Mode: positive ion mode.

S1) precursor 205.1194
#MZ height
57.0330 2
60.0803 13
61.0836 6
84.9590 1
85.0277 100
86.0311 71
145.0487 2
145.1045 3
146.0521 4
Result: Small ions: 85.0277 C4H5O2+, 60.0803 C3H10N+. Often a marker: 85.0277 (the acylcarnitine marker); isomers are possible. No confident formula. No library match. It comes off at 1.7 min.

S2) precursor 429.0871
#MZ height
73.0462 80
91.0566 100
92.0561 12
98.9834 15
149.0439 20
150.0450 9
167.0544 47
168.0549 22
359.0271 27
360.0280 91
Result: Likely siloxane background ion. This scan alone may not settle the call. (p = 0.93). It comes off at 1.7 min.

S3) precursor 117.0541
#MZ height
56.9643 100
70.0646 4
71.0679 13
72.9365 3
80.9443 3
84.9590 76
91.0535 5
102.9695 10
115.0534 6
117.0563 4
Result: Best ion formula, uncertain: C5H9O3+. The call may need more than this one scan. Some main peaks are unassigned, so the spectrum may be mixed. It comes off at 1.7 min.

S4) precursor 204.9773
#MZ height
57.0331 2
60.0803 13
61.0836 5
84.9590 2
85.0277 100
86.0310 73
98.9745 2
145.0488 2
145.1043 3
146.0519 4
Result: No confident formula. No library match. It comes off at 1.7 min.

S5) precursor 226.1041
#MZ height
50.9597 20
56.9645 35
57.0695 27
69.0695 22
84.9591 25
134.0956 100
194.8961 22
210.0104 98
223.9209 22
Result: Best ion formula, uncertain: C9H17NNaO4+. Another ion of the same compound would help confirm this. It comes off at 1.7 min.

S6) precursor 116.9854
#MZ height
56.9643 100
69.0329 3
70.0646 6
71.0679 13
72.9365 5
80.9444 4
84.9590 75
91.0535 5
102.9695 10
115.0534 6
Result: Likely inorganic or metal-containing ion. (p = 0.80). It comes off at 1.7 min.

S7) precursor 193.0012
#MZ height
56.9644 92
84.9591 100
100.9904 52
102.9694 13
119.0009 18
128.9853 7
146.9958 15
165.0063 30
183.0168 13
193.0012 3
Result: Probably not a sample metabolite as such: calcium adduct ion, CaC4H9O6+. (p = 0.77). It comes off at 1.7 min.

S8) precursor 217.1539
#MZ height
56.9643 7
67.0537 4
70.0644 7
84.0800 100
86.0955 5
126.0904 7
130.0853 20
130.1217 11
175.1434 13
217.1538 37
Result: Tentatively N2-acetyl,N6,N6-dimethyllysine, CC(=O)NC(CCCCN(C)C)C(=O)O (C10H20N2O3, [M+H]+). Likely class: Carboxylic acids and derivatives. (p = 0.67). It comes off at 1.7 min.
Structure candidates for C10H20N2O3 [M+H]+, most likely first: 0.67 N2-acetyl,N6,N6-dimethyllysine, CC(=O)NC(CCCCN(C)C)C(=O)O | 0.33 not listed
Peak assignments: 217.1538 precursor | 175.1434 C8H19N2O2+ (C2H2O lost) | 130.1217 C7H16NO+ (C3H5NO2 lost) | 130.0853 C6H12NO2+ (C4H9NO lost) | 126.0904 C7H12NO+ (C3H9NO2 lost) | 86.0955 C5H12N+ (C5H9NO3 lost) | 84.0800 C5H10N+ (C5H11NO3 lost) | 70.0644 C4H8N+ (C6H13NO3 lost) | 67.0537 C5H7+ (C5H14N2O3 lost)

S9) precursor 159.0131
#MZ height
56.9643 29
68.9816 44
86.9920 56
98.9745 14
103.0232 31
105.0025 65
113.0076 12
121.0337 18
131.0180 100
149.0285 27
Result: Probably not a sample metabolite as such: magnesium adduct ion, MgC4H7O5+. (p = 0.57). It comes off at 1.7 min.

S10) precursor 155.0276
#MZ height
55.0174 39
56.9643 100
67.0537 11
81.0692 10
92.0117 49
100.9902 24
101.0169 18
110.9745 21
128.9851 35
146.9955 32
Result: Small ions: 67.0537 C5H7+, 55.0174 C3H3O+. No confident formula. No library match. It comes off at 1.7 min.

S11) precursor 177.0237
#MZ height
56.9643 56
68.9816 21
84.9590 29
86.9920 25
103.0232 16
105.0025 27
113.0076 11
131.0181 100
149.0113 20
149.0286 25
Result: Neutral losses: CO to 149.0286, CH2O2 to 131.0181, CH2O2 + H2O to 113.0076, C2H2O3 to 103.0232. No confident formula. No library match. It comes off at 1.7 min.

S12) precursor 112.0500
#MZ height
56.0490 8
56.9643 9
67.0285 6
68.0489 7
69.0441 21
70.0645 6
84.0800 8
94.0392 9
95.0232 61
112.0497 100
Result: Tentatively Cytosine, N=c1ccnc(O)[nH]1 or a related isomer (C4H5N3O, [M+H]+). Likely class: Diazines. (p = 0.62). It comes off at 1.7 min.
Structure candidates for C4H5N3O [M+H]+, most likely first: 0.43 Cytosine, N=c1ccnc(O)[nH]1 | 0.05 1-hydroxypyrimidin-4-imine, N=c1ccn(O)cn1 | 0.52 not listed
Peak assignments: 112.0497 precursor | 95.0232 C4H3N2O+ (NH3 lost) | 94.0392 C4H4N3+ (H2O lost) | 69.0441 C3H5N2+ (HNCO lost) | 67.0285 C3H3N2+ (CH3NO lost) | 56.0490 C3H6N+ (CN2O lost)

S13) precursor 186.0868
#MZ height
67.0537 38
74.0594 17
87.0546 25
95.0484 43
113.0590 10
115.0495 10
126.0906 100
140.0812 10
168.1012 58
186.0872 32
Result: Composition C7H12N3O3+; not identified further. Possibly formed in the source. It comes off at 1.7 min.

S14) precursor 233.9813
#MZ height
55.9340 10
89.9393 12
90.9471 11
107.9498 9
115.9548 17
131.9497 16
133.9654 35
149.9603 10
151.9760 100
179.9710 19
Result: Likely inorganic or metal-containing ion. (p = 0.80). It comes off at 1.7 min.

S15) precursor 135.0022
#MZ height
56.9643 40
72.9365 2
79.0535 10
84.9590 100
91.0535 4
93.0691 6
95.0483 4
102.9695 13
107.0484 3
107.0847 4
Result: No confident formula. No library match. It comes off at 1.7 min.

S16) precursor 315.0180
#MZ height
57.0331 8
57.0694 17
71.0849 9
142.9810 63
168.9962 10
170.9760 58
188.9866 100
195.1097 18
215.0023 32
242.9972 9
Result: Likely inorganic or metal-containing ion. This scan alone may not settle the call. (p = 0.78). It comes off at 1.7 min.

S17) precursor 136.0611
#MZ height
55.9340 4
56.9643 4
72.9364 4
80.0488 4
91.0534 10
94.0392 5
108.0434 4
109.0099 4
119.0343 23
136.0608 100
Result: Composition C5H6N5+; not identified further. It comes off at 1.7 min.

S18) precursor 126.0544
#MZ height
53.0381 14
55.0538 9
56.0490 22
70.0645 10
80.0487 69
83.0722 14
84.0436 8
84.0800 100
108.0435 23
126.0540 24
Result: Likely formula C6H7NO2 ([M+H]+, ion C6H8NO2+). (p = 0.87). It comes off at 1.7 min.
Structure candidates for C6H7NO2 [M+H]+, most likely first: 0.39 4-Aminocatechol, Nc1ccc(O)c(O)c1 | 0.05 4-iminocyclohexa-1,5-diene-1,3-diol, N=C1C=CC(O)=CC1O | 0.03 3,6-Dihydronicotinic acid, O=C(O)C1C=CCN=C1 | 0.53 not listed
Peak assignments: 126.0540 precursor | 108.0435 C6H6NO+ (H2O lost) | 84.0436 C4H6NO+ (C2H2O lost) | 80.0487 C5H6N+ (CH2O2 lost) | 70.0645 C4H8N+ (C2O2 lost) | 56.0490 C3H6N+ (C3H2O2 lost) | 55.0538 C4H7+ (C2HNO2 lost) | 53.0381 C4H5+ (C2H3NO2 lost)

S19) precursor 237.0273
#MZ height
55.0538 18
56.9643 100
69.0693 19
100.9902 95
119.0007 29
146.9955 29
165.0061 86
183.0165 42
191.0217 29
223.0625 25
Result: Neutral losses: CH2O2 to 191.0217, C6H12O6 to 56.9643. Small ions: 55.0538 C4H7+. No confident formula. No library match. It comes off at 1.7 min.

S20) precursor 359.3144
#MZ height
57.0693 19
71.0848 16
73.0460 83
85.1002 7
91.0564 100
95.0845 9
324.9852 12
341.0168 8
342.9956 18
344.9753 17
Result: Composition C21H43O4+; not identified further. Some main peaks are unassigned, so the spectrum may be mixed. It comes off at 1.7 min.

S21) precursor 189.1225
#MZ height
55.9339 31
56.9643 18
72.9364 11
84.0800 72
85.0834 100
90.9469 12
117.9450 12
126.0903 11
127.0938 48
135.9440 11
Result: Likely formula C8H16N2O3 ([M+H]+, ion C8H17N2O3+). Some main peaks are unassigned, so the spectrum may be mixed. It comes off at 1.7 min.

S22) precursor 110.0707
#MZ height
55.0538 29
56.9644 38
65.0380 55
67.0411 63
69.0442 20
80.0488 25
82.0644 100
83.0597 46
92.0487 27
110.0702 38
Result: Composition C5H8N3+; not identified further. Possibly formed in the source. It comes off at 1.7 min.

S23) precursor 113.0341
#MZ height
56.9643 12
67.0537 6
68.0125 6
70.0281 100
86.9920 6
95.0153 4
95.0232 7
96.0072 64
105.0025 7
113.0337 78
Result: Tentatively Uracil, O=c1cc[nH]c(=O)[nH]1 (C4H4N2O2, [M+H]+). Likely class: Diazines. (p = 0.60). It comes off at 1.8 min.
Structure candidates for C4H4N2O2 [M+H]+, most likely first: 0.60 Uracil, O=c1cc[nH]c(=O)[nH]1 | 0.40 not listed
Peak assignments: 113.0337 precursor | 96.0072 C4H2NO2+ (NH3 lost) | 95.0232 C4H3N2O+ (H2O lost) | 70.0281 C3H4NO+ (HNCO lost) | 68.0125 C3H2NO+ (CH3NO lost)

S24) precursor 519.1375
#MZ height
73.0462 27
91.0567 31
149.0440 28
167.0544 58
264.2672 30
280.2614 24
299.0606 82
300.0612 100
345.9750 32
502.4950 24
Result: Likely siloxane background ion. This scan alone may not settle the call. (p = 0.93). It comes off at 1.8 min.

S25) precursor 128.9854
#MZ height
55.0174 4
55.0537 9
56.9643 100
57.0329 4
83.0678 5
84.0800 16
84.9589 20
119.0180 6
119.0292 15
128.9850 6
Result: Likely metal adduct ion. (p = 0.77). It comes off at 1.8 min.

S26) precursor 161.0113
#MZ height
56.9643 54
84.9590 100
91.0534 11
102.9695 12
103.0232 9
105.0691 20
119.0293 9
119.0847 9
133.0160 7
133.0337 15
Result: Likely metal adduct ion. (p = 0.68). It comes off at 1.8 min.

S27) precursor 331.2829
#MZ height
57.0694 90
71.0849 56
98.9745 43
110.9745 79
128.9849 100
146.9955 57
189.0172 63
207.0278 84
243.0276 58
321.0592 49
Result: Composition C19H39O4+; not identified further. Some main peaks are unassigned, so the spectrum may be mixed. It comes off at 1.8 min.

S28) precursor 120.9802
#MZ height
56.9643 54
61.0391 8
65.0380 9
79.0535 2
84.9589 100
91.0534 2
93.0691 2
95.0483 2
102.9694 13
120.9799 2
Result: Probably not a sample metabolite as such: calcium adduct ion, CaCH5O4+. (p = 0.56). It comes off at 1.8 min.

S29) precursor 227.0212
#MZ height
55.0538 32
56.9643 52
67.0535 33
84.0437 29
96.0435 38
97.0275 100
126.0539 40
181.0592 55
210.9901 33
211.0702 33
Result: Small ions: 126.0539 C6H8NO2+, 97.0275 C5H5O2+, 96.0435 C5H6NO+, 84.0437 C4H6NO+, 67.0535 C5H7+, 55.0538 C4H7+. Often a marker: 84.0437 (glutamate or glutamine fragment); isomers are possible. No confident formula. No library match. It comes off at 1.8 min.

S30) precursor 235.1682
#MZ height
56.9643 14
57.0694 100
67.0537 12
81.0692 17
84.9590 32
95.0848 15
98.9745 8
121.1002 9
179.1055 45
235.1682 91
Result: Tentatively 3,5-Ditert-butyl-4-hydroxybenzaldehyde, CC(C)(C)c1cc(C=O)cc(C(C)(C)C)c1O or a related isomer (C15H22O2, [M+H]+). (p = 0.53). It comes off at 1.8 min.
Structure candidates for C15H22O2 [M+H]+, most likely first: 0.36 3,5-Ditert-butyl-4-hydroxybenzaldehyde, CC(C)(C)c1cc(C=O)cc(C(C)(C)C)c1O | 0.12 3,5-Di-tert-butylsalicylaldehyde, CC(C)(C)c1cc(C=O)c(O)c(C(C)(C)C)c1 | 0.52 not listed
Peak assignments: 235.1682 precursor | 179.1055 C11H15O2+ (C4H8 lost) | 121.1002 C9H13+ (C6H10O2 lost) | 95.0848 C7H11+ (C8H12O2 lost) | 81.0692 C6H9+ (C9H14O2 lost) | 67.0537 C5H7+ (C10H16O2 lost) | 57.0694 C4H9+ (C11H14O2 lost)

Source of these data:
Organism or sample type: Homo sapiens
Instrument: Orbitrap Fusion Lumos
Method: C18 HSS T3, positive mode
Group: suite 1 material B
Material: plasma (NIST RM 8231 suite)
Extract: cold ethanol protein precipitation
Title: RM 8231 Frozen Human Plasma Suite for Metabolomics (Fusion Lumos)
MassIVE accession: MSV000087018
